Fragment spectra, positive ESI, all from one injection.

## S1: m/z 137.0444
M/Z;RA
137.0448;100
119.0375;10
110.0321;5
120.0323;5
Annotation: Best ion formula, uncertain: C4H9O5+. Possibly formed in the source. Retention time: 0.8 min.

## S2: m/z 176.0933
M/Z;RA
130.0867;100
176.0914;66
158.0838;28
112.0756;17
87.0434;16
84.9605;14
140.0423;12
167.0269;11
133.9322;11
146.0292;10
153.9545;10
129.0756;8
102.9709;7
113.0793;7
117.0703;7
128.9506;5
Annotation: Neutral losses: CH2O2 to 130.0867. Small ions: 130.0867 C6H12NO2+, 117.0703 C9H9+. No formula scored well. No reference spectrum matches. Retention time: 0.8 min.

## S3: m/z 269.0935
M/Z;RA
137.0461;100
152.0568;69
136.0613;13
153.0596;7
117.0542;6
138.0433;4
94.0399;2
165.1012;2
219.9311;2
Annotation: Small ions: 117.0542 C5H9O3+. Formula candidates: C15H13N2O3+ 0.13. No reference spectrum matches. Retention time: 0.9 min.

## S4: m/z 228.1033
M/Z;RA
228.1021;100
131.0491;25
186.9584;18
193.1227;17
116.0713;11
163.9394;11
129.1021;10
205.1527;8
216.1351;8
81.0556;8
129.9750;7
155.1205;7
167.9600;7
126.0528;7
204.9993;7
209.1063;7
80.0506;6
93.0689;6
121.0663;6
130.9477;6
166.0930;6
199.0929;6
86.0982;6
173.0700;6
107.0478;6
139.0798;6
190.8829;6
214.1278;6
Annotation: Best ion formula, uncertain: C14H14NO2+. This spectrum alone may not be enough to confirm it. Retention time: 2.4 min.

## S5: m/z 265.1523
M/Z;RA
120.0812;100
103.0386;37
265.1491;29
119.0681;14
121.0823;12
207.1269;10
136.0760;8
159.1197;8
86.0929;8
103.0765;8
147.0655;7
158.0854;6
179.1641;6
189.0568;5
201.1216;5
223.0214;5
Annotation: Small ions: 103.0386 C4H7O3+. No formula scored well. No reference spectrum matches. Retention time: 2.4 min.

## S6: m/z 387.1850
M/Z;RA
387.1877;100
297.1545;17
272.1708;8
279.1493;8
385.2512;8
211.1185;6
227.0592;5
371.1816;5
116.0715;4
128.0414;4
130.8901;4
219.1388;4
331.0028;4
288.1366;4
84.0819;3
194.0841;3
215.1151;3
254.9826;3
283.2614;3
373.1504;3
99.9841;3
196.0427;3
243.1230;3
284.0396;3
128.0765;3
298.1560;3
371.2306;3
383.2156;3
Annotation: No formula scored well. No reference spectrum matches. Retention time: 2.5 min.

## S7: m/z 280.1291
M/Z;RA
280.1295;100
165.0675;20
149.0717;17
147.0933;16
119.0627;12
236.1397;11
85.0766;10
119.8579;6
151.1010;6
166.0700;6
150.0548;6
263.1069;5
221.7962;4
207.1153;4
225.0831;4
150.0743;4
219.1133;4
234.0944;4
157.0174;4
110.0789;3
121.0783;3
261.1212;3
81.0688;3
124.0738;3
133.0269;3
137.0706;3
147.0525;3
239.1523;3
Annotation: Neutral losses: CO2 to 236.1397. Small ions: 85.0766 C4H9N2+. No formula scored well. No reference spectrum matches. Retention time: 2.6 min.

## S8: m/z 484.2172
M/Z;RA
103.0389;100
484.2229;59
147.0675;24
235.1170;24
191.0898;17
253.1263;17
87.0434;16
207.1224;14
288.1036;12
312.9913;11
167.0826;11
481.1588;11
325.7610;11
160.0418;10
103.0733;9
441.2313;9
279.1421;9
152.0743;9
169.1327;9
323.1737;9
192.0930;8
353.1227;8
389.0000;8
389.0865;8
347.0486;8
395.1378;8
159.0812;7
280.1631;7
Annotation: Small ions: 103.0389 C4H7O3+, 87.0434 C4H7O2+. No formula scored well. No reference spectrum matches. Retention time: 3.0 min.

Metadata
Species: Homo sapiens
Mass spectrometer: maXis impact HD
Study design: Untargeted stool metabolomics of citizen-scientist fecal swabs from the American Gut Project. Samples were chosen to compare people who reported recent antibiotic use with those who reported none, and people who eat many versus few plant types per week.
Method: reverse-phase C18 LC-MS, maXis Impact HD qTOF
Material: stool (fecal swab)
Extract: 90% ethanol-water
Data set: American Gut Phase 1 - Metabolomics
Keywords: human, stool, fecal, metabolome
Repository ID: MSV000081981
